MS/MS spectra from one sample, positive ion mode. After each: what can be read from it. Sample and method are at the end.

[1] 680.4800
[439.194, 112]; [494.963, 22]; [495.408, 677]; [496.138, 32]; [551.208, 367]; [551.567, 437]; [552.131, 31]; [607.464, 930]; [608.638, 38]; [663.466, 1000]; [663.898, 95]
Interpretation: Ion formula C42H67NO4P+; adduct and structure open. This ion alone may not settle the call. Some main peaks are unassigned, so the spectrum may be mixed. Elutes at 13.0 min.

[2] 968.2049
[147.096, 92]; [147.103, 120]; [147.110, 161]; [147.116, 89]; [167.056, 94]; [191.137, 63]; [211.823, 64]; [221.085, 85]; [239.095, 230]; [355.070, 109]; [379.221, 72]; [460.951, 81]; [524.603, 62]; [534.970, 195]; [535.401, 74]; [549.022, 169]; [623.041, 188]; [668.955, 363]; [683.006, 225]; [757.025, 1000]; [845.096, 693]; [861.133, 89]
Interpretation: Reads as siloxane background ion. This scan alone may not settle the call. Elutes at 13.0 min.

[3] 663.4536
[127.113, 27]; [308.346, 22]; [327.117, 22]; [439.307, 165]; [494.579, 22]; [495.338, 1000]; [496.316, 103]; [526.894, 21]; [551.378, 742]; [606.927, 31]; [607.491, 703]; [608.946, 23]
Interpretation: Likely Tris(2,4-di-tert-butylphenyl)phosphate, CC(C)(C)c1ccc(OP(=O)(Oc2ccc(C(C)(C)C)cc2C(C)(C)C)Oc2ccc(C(C)(C)C)cc2C(C)(C)C)c(C(C)(C)C)c1 (C42H63O4P, [M+H]+). This scan alone may not settle the call. Elutes at 13.0 min.
Chance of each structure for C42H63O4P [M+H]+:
Tris(2,4-di-tert-butylphenyl)phosphate, CC(C)(C)c1ccc(OP(=O)(Oc2ccc(C(C)(C)C)cc2C(C)(C)C)Oc2ccc(C(C)(C)C)cc2C(C)(C)C)c(C(C)(C)C)c1 0.71
tris(3,5-ditert-butylphenyl) phosphate, CC(C)(C)c1cc(OP(=O)(Oc2cc(C(C)(C)C)cc(C(C)(C)C)c2)Oc2cc(C(C)(C)C)cc(C(C)(C)C)c2)cc(C(C)(C)C)c1 0.04
other 0.25

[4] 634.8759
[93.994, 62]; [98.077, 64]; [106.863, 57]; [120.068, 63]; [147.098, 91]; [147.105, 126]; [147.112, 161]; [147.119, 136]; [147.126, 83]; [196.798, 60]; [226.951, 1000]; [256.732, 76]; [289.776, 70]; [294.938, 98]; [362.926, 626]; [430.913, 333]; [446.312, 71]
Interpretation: Reads as inorganic or metal-containing ion. This scan alone may not settle the call. Elutes at 13.2 min.

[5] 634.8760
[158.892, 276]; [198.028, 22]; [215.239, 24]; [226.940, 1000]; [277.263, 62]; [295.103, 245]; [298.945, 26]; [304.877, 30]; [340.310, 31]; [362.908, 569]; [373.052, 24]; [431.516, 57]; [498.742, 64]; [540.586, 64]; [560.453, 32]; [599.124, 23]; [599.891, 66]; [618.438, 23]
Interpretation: Reads as inorganic or metal-containing ion. Elutes at 13.1 min.

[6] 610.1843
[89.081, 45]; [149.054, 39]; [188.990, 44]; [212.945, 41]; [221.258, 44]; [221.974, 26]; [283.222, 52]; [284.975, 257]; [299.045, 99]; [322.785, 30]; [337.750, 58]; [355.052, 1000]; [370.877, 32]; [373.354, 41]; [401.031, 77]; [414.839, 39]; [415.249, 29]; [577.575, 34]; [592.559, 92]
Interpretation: Reads as siloxane background ion. This scan alone may not settle the call. Elutes at 13.1 min.

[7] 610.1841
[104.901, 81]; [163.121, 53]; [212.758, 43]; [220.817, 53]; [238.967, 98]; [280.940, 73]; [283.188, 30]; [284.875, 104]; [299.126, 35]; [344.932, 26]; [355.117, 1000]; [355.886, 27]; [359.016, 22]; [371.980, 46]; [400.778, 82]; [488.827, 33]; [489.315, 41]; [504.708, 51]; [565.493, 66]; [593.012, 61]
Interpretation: Reads as siloxane background ion. This scan alone may not settle the call. Elutes at 13.1 min.

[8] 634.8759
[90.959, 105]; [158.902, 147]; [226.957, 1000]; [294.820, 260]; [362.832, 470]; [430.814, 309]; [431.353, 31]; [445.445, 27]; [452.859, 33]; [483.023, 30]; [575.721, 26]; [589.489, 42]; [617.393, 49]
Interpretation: Reads as inorganic or metal-containing ion. Elutes at 13.2 min.

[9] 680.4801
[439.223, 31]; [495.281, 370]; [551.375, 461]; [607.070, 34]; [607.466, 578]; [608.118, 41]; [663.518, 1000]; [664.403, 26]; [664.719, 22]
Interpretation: Ion formula probably C42H67NO4P+. This ion alone may not settle the call. Some main peaks are unassigned, so the spectrum may be mixed. Elutes at 13.1 min.

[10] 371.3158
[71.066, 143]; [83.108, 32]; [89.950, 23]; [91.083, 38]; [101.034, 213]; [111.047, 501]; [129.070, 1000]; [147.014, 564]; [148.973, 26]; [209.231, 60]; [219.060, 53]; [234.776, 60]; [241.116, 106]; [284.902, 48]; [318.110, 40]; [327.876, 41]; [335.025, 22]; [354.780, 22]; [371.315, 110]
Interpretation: Ion formula C22H43O4+; adduct and structure open. This scan alone may not settle the call. Some main peaks are unassigned, so the spectrum may be mixed. Elutes at 13.2 min.

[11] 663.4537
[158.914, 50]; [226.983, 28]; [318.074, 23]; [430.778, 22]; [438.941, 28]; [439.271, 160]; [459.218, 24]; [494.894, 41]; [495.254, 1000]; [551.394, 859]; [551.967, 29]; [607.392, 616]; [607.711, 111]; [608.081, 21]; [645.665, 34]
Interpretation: Ion formula C42H64O4P+; adduct and structure open. This scan alone may not settle the call. Some main peaks are unassigned, so the spectrum may be mixed. Elutes at 13.0 min.

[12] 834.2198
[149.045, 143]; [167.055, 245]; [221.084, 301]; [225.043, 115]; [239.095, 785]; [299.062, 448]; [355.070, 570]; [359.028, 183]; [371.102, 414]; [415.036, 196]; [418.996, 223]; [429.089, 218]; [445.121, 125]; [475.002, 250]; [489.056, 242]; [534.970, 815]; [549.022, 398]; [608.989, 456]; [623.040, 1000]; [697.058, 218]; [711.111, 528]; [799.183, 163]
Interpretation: Reads as siloxane background ion. This scan alone may not settle the call. Elutes at 12.9 min.

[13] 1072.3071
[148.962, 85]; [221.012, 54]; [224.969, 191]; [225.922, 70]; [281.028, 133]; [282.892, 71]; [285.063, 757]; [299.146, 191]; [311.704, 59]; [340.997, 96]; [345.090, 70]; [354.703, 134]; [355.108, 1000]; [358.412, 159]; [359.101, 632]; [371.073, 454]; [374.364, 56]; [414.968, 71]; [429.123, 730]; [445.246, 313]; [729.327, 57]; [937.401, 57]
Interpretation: Reads as siloxane background ion. This scan alone may not settle the call. Elutes at 13.2 min.

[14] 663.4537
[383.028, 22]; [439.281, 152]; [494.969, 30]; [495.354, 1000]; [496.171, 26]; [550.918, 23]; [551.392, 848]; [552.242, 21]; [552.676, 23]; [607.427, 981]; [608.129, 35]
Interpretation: Ion formula C42H64O4P+; adduct and structure open. This scan alone may not settle the call. Elutes at 13.2 min.

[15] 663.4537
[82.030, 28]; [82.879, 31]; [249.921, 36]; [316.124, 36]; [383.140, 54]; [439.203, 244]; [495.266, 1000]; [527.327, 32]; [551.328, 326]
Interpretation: Likely Tris(2,4-di-tert-butylphenyl)phosphate, CC(C)(C)c1ccc(OP(=O)(Oc2ccc(C(C)(C)C)cc2C(C)(C)C)Oc2ccc(C(C)(C)C)cc2C(C)(C)C)c(C(C)(C)C)c1 (C42H63O4P, [M+H]+). Class: Organic phosphoric acids and derivatives. Elutes at 13.1 min.
Chance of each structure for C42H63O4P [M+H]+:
Tris(2,4-di-tert-butylphenyl)phosphate, CC(C)(C)c1ccc(OP(=O)(Oc2ccc(C(C)(C)C)cc2C(C)(C)C)Oc2ccc(C(C)(C)C)cc2C(C)(C)C)c(C(C)(C)C)c1 0.78
tris(3,5-ditert-butylphenyl) phosphate, CC(C)(C)c1cc(OP(=O)(Oc2cc(C(C)(C)C)cc(C(C)(C)C)c2)Oc2cc(C(C)(C)C)cc(C(C)(C)C)c2)cc(C(C)(C)C)c1 0.04
other 0.18
Annotated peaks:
551.328 C34H48O4P+
495.266 C30H40O4P+
439.203 C26H32O4P+
383.140 C22H24O4P+

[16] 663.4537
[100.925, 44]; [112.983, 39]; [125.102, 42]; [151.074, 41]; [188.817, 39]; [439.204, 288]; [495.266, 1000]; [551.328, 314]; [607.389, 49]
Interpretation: Likely Tris(2,4-di-tert-butylphenyl)phosphate, CC(C)(C)c1ccc(OP(=O)(Oc2ccc(C(C)(C)C)cc2C(C)(C)C)Oc2ccc(C(C)(C)C)cc2C(C)(C)C)c(C(C)(C)C)c1 (C42H63O4P, [M+H]+). Class: Organic phosphoric acids and derivatives. Elutes at 13.0 min.
Chance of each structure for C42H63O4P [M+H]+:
Tris(2,4-di-tert-butylphenyl)phosphate, CC(C)(C)c1ccc(OP(=O)(Oc2ccc(C(C)(C)C)cc2C(C)(C)C)Oc2ccc(C(C)(C)C)cc2C(C)(C)C)c(C(C)(C)C)c1 0.79
tris(3,5-ditert-butylphenyl) phosphate, CC(C)(C)c1cc(OP(=O)(Oc2cc(C(C)(C)C)cc(C(C)(C)C)c2)Oc2cc(C(C)(C)C)cc(C(C)(C)C)c2)cc(C(C)(C)C)c1 0.04
other 0.17
Annotated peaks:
607.389 C38H56O4P+ (loss of C4H8)
551.328 C34H48O4P+
495.266 C30H40O4P+

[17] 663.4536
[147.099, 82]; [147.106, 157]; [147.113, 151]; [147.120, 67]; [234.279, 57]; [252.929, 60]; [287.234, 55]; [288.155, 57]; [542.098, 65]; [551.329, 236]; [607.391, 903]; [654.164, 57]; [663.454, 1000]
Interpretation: Ion formula probably C42H64O4P+. Class: Organic phosphoric acids and derivatives. Elutes at 13.0 min.
Chance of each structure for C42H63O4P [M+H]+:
Tris(2,4-di-tert-butylphenyl)phosphate, CC(C)(C)c1ccc(OP(=O)(Oc2ccc(C(C)(C)C)cc2C(C)(C)C)Oc2ccc(C(C)(C)C)cc2C(C)(C)C)c(C(C)(C)C)c1 0.43
tris(3,5-dibutylphenyl) phosphate, CCCCc1cc(CCCC)cc(OP(=O)(Oc2cc(CCCC)cc(CCCC)c2)Oc2cc(CCCC)cc(CCCC)c2)c1 0.03
other 0.54
Annotated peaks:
663.454 precursor
607.391 C38H56O4P+ (loss of C4H8)
551.329 C34H48O4P+

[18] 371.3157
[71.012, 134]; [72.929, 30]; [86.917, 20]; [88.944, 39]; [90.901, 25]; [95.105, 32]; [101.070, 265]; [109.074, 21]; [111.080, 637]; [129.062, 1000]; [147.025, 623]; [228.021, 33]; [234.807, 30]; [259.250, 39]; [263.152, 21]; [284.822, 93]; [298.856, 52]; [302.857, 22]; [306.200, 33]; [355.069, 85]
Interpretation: Ion formula C22H43O4+; adduct and structure open. This scan alone may not settle the call. Some main peaks are unassigned, so the spectrum may be mixed. Elutes at 13.2 min.

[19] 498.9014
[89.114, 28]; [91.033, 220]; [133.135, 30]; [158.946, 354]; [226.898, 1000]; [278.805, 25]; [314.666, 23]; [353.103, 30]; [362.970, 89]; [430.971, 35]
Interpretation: Reads as inorganic or metal-containing ion. This scan alone may not settle the call. Elutes at 13.2 min.

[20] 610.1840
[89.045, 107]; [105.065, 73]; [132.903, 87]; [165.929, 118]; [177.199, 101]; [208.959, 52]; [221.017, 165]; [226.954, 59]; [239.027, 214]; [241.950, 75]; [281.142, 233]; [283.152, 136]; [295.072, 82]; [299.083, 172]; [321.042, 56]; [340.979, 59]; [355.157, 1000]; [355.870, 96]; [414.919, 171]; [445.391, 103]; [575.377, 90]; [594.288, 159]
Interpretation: Reads as siloxane background ion. This scan alone may not settle the call. Elutes at 13.0 min.

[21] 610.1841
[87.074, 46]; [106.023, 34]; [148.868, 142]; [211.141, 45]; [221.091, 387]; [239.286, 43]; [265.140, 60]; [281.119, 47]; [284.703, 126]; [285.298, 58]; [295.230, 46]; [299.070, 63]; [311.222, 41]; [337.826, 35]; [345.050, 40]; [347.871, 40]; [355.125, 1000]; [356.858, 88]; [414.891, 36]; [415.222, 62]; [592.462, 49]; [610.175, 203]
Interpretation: Reads as siloxane background ion. This scan alone may not settle the call. Elutes at 13.2 min.

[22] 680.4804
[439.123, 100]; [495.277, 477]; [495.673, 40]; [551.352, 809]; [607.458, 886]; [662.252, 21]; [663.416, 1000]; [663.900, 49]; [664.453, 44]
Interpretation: Ion formula probably C42H67NO4P+. This ion alone may not settle the call. Elutes at 12.9 min.

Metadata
Species: Komagataella phaffii
Instrument: Orbitrap ID-X
Method: reverse phase, positive mode, MSn (MS3) on Orbitrap ID-X
Material: yeast cells
Title: Komagataella phaffii lipids RP IDX
Accession: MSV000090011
